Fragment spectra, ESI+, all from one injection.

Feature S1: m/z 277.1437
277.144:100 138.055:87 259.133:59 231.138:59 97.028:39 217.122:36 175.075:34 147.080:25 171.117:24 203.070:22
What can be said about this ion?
The ion is C16H21O4+. Elutes at 7.1 min.
Fragment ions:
97.028 C5H5O2+
147.080 C10H11O+
171.117 C13H15+
175.075 C11H11O2+
203.070 C12H11O3+
217.122 C14H17O2+
231.138 C15H19O2+
259.133 C16H19O3+
277.144 precursor

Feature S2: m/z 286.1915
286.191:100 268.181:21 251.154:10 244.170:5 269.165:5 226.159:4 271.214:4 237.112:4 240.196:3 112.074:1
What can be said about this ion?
Best ion formula, uncertain: C17H24N3O+. Elutes at 7.7 min.
Fragment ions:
226.159 C16H20N+
244.170 C16H22NO+
251.154 C17H19N2+
268.181 C17H22N3+
269.165 C17H21N2O+
286.191 precursor

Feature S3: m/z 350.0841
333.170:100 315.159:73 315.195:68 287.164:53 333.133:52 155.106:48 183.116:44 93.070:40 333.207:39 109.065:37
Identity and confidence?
Best ion formula, uncertain: C16H23Cl3NO+. Elutes at 8.2 min.
Fragment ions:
93.070 C7H9+
109.065 C7H9O+
183.116 C14H15+

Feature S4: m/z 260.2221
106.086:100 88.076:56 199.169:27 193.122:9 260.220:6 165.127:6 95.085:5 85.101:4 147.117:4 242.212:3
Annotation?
Likely N,N-bis(2-hydroxyethyl)decanamide, CCCCCCCCCC(=O)N(CCO)CCO (C14H29NO3, [M+H]+). Likely class: Fatty Acyls. Elutes at 8.4 min.
Fragment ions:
85.101 C6H13+ (*CCCCCC)
88.076 C4H10NO+
95.085 C7H11+
106.086 C4H12NO2+ (*N(CCO)CCO)
147.117 C11H15+
165.127 C11H17O+
199.169 C12H23O2+
260.220 precursor
Chance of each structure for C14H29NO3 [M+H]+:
N,N-bis(2-hydroxyethyl)decanamide, CCCCCCCCCC(=O)N(CCO)CCO 75%
not listed 25%

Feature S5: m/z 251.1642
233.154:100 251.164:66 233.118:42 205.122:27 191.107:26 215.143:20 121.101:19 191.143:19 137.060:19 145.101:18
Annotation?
Likely formula C15H22O3 ([M+H]+, ion C15H23O3+). Elutes at 8.4 min.
Fragment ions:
121.101 C9H13+
137.060 C8H9O2+
145.101 C11H13+
191.107 C12H15O2+
191.143 C13H19O+
205.122 C13H17O2+
215.143 C15H19O+
233.154 C15H21O2+
251.164 precursor

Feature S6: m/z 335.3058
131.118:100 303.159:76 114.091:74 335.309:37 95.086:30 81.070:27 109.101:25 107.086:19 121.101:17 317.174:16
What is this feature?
Likely formula C21H38N2O ([M+H]+, ion C21H39N2O+). Likely class: Prenol lipids. This scan alone may not settle the call. Elutes at 8.4 min.
Fragment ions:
81.070 C6H9+
95.086 C7H11+
107.086 C8H11+
109.101 C8H13+
114.091 C6H12NO+
121.101 C9H13+
131.118 C6H15N2O+
335.309 precursor

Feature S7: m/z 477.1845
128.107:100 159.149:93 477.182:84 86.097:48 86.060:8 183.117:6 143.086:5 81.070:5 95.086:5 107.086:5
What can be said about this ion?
Small ions: 159.149 C8H19N2O+, 143.086 C11H11+, 128.107 C7H14NO+, 86.097 C5H12N+, 86.060 C4H8NO+. Commonly read as 86.097 (leucine or isoleucine immonium), though other structures fit. Formula candidates: C27H29N2O4S+ 0.45. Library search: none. Elutes at 8.4 min.

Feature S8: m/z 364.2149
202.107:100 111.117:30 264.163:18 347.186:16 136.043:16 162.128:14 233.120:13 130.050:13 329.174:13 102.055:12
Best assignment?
Formula candidates: C17H34NO5S+ 0.89. Assuming C17H34NO5S+: fragments: 264.163 C12H26NO3S+, 233.120 C11H21O3S+, 202.107 C9H16NO4+, 162.128 C11H16N+, 136.043 C4H10NO2S+, 130.050 C5H8NO3+, 111.117 C8H15+, 102.055 C4H8NO2+. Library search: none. Elutes at 8.4 min.

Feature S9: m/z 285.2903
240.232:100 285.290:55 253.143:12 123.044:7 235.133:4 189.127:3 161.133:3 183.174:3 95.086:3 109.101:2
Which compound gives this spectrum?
[M+H]+ of C17H36N2O; a weak lead is N-[3-(Dimethylamino)propyl]dodecanamide, CCCCCCCCCCCC(=O)NCCCN(C)C or something close to it. Likely class: Fatty Acyls. Elutes at 8.7 min.
Fragment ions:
240.232 C15H30NO+
285.290 precursor
Chance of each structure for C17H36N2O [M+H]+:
N-[3-(Dimethylamino)propyl]dodecanamide, CCCCCCCCCCCC(=O)NCCCN(C)C 68%
not listed 32%

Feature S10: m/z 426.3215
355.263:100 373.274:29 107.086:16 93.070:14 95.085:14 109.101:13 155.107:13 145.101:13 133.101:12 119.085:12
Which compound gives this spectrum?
[M+NH4]+ of C24H40O5; probably cholic acid, CC(CCC(=O)O)C1CCC2C3C(O)CC4CC(O)CCC4(C)C3CC(O)C12C or a near isomer. Elutes at 8.8 min.
Fragment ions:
93.070 C7H9+
95.085 C7H11+
107.086 C8H11+
109.101 C8H13+
119.085 C9H11+
133.101 C10H13+
145.101 C11H13+
155.107 C9H15O2+
355.263 C24H35O2+
373.274 C24H37O3+
Chance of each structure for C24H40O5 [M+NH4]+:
cholic acid, CC(CCC(=O)O)C1CCC2C3C(O)CC4CC(O)CCC4(C)C3CC(O)C12C 16%
CC(CCC(=O)O)C1CCC2C3C(O)CC4CC(O)CCC4(C)C3C(O)CC12C 9%
avicholic acid, CC(CCC(=O)O)C1C(O)CC2C3C(O)CC4CC(O)CCC4(C)C3CCC21C 8%
CC(CCC(=O)O)C1C(O)CC2C3C(O)CC4CCCCC4(C)C3CC(O)C21C 8%
3a,7a,14a-(OH)3-5b-cholanic acid, CC(CCC(=O)O)C1CCC2(O)C3C(O)CC4CC(O)CCC4(C)C3CCC12C 7%
not listed 52%

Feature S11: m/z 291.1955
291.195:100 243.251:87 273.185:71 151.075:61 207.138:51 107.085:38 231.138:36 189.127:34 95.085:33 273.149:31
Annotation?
The ion is C18H27O3+. Elutes at 8.9 min.
Fragment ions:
95.085 C7H11+
107.085 C8H11+
151.075 C9H11O2+
189.127 C13H17O+
207.138 C13H19O2+
231.138 C15H19O2+
273.185 C18H25O2+
291.195 precursor

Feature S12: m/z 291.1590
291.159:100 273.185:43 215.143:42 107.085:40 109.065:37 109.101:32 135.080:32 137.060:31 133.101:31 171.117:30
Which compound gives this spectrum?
The ion is C17H23O4+. Elutes at 9.0 min.
Fragment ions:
107.085 C8H11+
109.065 C7H9O+
109.101 C8H13+
133.101 C10H13+
135.080 C9H11O+
137.060 C8H9O2+
171.117 C13H15+
215.143 C15H19O+
291.159 precursor

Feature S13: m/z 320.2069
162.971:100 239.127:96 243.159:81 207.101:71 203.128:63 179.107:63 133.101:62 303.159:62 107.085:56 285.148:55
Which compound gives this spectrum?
Likely formula C15H26O6 ([M+NH4]+, ion C15H30NO6+). Elutes at 9.1 min.
Fragment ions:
107.085 C8H11+
133.101 C10H13+
203.128 C10H19O4+
207.101 C12H15O3+
239.127 C13H19O4+
243.159 C13H23O4+

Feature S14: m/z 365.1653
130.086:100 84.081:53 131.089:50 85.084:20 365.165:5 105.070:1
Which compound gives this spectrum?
Small ions: 130.086 C6H12NO2+, 84.081 C5H10N+. Commonly read as 84.081 (lysine or pipecolate immonium), though other structures fit. No formula scored well. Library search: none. Elutes at 9.3 min.

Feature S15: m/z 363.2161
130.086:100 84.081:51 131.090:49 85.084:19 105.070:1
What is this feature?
Small ions: 130.086 C6H12NO2+, 84.081 C5H10N+. Commonly read as 84.081 (lysine or pipecolate immonium), though other structures fit. No formula scored well. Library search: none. Elutes at 9.3 min.

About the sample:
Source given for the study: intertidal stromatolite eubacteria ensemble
Mass spectrometer: Q Exactive
Study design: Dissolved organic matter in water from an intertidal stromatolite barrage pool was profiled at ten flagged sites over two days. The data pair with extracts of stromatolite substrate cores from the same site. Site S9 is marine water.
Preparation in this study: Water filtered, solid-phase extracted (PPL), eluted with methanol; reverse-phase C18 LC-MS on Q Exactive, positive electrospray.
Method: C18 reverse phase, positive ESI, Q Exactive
Material: pool water (dissolved organic matter)
Setting: marine water
Site: S9
Title: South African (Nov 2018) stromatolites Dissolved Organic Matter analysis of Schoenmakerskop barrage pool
